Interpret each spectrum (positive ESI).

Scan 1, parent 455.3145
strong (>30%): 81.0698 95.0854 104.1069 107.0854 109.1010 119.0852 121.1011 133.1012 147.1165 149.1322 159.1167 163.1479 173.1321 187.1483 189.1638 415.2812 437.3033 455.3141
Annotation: Precursor loses H2O to 437.3033. Low-mass fragments fit 173.1321 C13H17+, 163.1479 C12H19+, 159.1167 C12H15+, 149.1322 C11H17+, 147.1165 C11H15+, 133.1012 C10H13+, 121.1011 C9H13+, 119.0852 C9H11+, 109.1010 C8H13+, 107.0854 C8H11+, 104.1069 C5H14NO+, 95.0854 C7H11+, 81.0698 C6H9+. Commonly read as 104.1069 (choline), though other structures fit. No formula scored well. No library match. Retention 347 s.

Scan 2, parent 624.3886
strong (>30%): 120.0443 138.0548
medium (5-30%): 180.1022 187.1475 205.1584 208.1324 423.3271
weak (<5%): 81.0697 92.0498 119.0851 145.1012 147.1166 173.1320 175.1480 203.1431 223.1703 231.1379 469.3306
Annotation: C37H54NO7+; most likely C37H53NO7 as [M+H]+. No structure assigned. Estimated probability 0.87. Retention 348 s.
Peaks: 120.0443: C7H6NO+; 138.0548: C7H8NO2+; 180.1022: C10H14NO2+; 187.1475: C14H19+; 205.1584: C14H21O+; 208.1324: C12H18NO2+; 423.3271: C29H43O2+

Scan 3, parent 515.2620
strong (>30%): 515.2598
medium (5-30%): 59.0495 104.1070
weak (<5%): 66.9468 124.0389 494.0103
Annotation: Ion formula probably C28H36N4NaO4+. Estimated probability 0.51. Retention 349 s.
Peaks: 59.0495: C3H7O+; 104.1070: C5H14NO+; 124.0389: C6H6NO2+; 515.2598: C28H36N4NaO4+ (precursor)

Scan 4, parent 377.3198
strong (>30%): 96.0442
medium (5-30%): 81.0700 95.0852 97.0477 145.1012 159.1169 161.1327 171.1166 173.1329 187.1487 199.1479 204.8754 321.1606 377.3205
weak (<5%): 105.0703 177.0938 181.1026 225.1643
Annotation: Ion formula probably C28H41+. This scan alone may not settle the call. Retention 351 s.

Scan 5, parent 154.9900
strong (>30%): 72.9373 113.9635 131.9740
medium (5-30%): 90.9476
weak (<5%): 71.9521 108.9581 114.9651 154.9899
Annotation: Reads as inorganic or metal-containing ion. Estimated probability 0.80. Retention 351 s.

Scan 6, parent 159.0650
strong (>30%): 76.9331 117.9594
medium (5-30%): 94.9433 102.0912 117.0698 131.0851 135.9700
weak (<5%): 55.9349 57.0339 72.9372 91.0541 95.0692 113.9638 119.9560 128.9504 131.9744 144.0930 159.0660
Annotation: Reads as inorganic or metal-containing ion. This scan alone may not settle the call. Estimated probability 0.78. Retention 352 s.

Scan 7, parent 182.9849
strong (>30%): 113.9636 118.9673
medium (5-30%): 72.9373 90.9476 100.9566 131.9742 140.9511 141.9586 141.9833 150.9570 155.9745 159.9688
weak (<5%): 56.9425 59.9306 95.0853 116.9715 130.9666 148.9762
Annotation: Reads as inorganic or metal-containing ion. Estimated probability 0.80. Retention 352 s.

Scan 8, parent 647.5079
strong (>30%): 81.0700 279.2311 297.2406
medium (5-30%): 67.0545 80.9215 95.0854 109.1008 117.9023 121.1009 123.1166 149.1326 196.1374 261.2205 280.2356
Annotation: Low-mass fragments fit 149.1326 C11H17+, 123.1166 C9H15+, 121.1009 C9H13+, 109.1008 C8H13+, 95.0854 C7H11+, 81.0700 C6H9+, 67.0545 C5H7+. No formula scored well. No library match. Retention 352 s.

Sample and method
Organism: Mus musculus
Mass spectrometer: Q Exactive
Study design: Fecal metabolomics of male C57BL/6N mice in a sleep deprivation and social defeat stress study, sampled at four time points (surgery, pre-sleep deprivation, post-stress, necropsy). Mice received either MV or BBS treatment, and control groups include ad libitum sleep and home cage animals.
This injection: time: surgery; material: stool; strain: C57BL/6N; method: C18 reverse phase, positive mode, Q Exactive; latitude and longitude as deposited: 42.06 N, 87.67 W; sleep: ad libitum; extract: methanol-water (1:1); treatment: BBS (control)
Study: ONR Primary - Stool
